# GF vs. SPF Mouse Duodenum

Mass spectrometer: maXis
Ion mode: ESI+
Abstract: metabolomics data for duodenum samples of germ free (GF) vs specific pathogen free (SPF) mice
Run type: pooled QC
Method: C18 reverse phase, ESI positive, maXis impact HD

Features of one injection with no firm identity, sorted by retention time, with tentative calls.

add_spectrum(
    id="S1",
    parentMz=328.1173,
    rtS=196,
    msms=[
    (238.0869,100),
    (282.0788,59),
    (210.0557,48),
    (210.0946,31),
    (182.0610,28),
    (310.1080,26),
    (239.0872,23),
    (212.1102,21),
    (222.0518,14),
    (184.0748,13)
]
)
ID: Composition C18H18NO5+; not identified further. This scan alone may not settle the call.
Peaks: 310.1080: C18H16NO4+ (loss of H2O); 238.0869: C15H12NO2+ (loss of C3H6O3); 222.0518: C11H10O5+•; 210.0557: C13H8NO2+ (loss of C5H10O3); 184.0748: C12H10NO+ (loss of C6H8O4); 182.0610: C12H8NO+ (loss of C6H10O4)

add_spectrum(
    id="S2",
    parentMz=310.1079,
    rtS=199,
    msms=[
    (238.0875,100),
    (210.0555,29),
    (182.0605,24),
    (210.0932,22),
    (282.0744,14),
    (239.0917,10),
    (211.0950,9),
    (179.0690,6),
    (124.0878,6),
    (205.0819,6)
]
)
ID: Tentative composition C18H16NO4+. Another ion of the same compound would help confirm this.

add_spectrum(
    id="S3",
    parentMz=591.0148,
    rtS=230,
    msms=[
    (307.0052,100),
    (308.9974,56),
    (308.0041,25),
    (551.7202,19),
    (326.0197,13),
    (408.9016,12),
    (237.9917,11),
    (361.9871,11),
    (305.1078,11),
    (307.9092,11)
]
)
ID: Composition C20H18Cl2N8NaO4S2+; not identified further. This scan alone may not settle the call.

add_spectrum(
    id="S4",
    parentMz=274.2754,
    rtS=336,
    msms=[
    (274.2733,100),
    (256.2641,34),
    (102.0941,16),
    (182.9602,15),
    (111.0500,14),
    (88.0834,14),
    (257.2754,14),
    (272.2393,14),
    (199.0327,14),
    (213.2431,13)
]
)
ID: Composition C16H36NO2+; not identified further. This scan alone may not settle the call. Much of the strong signal is not assigned to this ion.

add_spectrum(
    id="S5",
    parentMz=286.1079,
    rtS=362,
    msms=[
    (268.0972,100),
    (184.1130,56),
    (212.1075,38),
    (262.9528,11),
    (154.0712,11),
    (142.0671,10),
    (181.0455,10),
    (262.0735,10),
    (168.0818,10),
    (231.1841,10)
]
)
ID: Ion C16H16NO4+, likely [M+H]+ of C16H15NO4; structure open.
Chance of each structure for C16H15NO4 [M+H]+: Coumarin 343, O=C(O)c1cc2cc3c4c(c2oc1=O)CCCN4CCC3 49%; none of these 51%
Peaks: 268.0972: C16H14NO3+ (loss of H2O); 212.1075: C14H14NO+ (loss of C2H2O3); 184.1130: C13H14N+ (loss of C3H2O4)

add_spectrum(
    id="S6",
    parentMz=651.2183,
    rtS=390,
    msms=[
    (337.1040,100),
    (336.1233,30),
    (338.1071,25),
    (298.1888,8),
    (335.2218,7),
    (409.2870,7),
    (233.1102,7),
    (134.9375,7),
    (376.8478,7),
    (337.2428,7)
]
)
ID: Tentative composition C36H36NaO10+.
Peaks: 337.1040: C18H18NaO5+

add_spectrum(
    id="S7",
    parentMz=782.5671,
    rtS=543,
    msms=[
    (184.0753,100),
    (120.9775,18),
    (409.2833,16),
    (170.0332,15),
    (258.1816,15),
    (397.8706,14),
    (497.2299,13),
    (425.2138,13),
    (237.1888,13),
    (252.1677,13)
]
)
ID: Likely the lipid PC 36:4 (C44H80NO8P, [M+H]+).
Peaks: 409.2833: C23H39NO5+•; 184.0753: C12H10NO+

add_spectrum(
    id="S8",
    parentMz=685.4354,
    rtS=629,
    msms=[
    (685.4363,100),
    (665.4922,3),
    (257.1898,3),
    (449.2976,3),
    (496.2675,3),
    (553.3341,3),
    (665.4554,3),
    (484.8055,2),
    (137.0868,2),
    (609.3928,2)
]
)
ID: Composition C42H63NaO4P+; not identified further. Another ion of the same compound would help confirm this.

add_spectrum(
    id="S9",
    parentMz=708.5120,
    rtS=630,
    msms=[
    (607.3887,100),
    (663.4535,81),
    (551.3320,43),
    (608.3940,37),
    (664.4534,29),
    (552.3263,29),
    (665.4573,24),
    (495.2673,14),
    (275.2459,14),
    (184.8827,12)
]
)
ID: Losses from the precursor: C2H7N to 663.4535.
